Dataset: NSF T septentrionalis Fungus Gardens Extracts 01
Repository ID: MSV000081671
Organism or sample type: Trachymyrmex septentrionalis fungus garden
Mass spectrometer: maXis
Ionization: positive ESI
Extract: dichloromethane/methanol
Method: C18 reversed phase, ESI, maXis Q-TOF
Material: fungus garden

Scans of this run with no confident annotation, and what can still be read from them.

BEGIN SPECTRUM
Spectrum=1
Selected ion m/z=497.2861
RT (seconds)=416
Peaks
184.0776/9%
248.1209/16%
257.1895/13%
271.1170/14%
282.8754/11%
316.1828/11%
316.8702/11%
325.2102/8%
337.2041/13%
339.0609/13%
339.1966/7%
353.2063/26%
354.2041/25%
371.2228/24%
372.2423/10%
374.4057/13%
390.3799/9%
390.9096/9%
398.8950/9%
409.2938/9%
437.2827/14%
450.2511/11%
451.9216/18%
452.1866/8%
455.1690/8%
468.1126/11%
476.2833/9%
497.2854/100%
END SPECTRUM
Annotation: Best ion formula, uncertain: C28H42NaO6+. This scan alone may not settle the call.

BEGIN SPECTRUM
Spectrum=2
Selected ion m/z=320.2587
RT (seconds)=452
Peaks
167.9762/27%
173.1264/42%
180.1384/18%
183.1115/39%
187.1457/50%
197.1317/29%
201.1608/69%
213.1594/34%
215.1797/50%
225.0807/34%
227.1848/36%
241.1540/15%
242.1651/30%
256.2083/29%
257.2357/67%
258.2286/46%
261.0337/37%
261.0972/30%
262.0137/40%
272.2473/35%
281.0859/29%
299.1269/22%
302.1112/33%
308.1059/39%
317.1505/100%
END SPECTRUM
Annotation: Best ion formula, uncertain: C20H34NO2+. Much of the strong signal is not assigned to this ion.

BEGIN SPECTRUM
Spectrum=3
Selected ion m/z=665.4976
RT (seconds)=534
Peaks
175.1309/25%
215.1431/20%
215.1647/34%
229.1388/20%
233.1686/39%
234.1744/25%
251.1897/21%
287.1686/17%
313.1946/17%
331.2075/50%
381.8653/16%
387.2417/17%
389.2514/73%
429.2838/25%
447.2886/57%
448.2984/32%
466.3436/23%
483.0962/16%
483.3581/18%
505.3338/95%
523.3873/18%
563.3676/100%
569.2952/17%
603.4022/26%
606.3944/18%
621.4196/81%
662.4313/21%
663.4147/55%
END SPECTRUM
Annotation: Best ion formula, uncertain: C35H71NO8P+. The selected precursor is its M+1 isotope peak.

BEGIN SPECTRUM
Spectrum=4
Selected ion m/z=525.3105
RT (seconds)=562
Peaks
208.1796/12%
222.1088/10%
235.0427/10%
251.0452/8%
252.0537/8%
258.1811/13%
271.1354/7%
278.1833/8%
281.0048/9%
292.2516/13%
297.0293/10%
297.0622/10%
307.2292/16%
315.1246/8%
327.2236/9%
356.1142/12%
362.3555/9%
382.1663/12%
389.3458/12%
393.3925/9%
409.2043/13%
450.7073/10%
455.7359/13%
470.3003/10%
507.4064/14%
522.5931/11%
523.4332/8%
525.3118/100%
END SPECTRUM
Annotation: Best ion formula, uncertain: C30H47NaO4P+. This ion alone may not settle the call.

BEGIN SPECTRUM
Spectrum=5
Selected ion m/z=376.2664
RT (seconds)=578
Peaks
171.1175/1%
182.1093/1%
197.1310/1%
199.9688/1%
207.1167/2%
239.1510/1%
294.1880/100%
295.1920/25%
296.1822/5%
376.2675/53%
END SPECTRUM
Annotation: Candidate ion formulas, none certain: C23H38NOS+, score 0.19.

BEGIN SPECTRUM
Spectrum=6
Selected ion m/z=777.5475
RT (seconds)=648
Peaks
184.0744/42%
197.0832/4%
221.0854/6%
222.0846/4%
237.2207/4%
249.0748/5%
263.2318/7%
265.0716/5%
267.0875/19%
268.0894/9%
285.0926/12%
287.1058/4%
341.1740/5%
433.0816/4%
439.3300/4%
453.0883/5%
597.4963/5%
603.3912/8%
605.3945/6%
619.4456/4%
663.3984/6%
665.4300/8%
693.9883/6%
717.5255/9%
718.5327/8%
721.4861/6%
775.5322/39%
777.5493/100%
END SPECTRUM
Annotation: Neutral losses: C4H8 to 721.4861, C2H4O2 to 717.5255.

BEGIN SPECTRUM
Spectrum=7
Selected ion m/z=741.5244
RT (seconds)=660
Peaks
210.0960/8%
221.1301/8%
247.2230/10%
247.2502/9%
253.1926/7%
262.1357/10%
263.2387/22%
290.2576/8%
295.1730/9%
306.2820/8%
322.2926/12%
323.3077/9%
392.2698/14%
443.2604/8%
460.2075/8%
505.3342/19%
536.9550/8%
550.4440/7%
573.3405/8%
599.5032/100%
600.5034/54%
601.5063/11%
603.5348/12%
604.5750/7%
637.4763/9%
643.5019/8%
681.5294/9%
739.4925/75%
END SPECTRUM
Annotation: Tentatively the lipid PE 36:4 (C41H74NO8P, [M+H]+). The selected precursor is its M+1 isotope peak. Confidence 0.62.

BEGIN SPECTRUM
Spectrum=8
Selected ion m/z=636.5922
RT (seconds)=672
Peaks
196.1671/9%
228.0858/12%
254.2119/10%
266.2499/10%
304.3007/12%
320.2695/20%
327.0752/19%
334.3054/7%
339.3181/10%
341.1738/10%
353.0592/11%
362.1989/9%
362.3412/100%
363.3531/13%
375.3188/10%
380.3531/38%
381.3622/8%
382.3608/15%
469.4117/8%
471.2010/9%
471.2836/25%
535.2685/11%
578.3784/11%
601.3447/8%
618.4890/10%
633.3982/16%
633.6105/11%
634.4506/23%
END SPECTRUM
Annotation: Best ion formula, uncertain: C40H78NO4+.

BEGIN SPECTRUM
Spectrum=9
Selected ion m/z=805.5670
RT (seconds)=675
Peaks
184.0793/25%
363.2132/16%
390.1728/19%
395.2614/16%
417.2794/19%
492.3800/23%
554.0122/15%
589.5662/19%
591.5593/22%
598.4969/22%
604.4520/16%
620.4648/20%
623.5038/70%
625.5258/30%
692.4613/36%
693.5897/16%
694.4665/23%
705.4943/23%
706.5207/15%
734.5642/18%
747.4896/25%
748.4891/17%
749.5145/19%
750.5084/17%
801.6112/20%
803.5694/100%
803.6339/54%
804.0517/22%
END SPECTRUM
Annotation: Best ion formula, uncertain: C42H82N2O10P+. This ion alone may not settle the call.
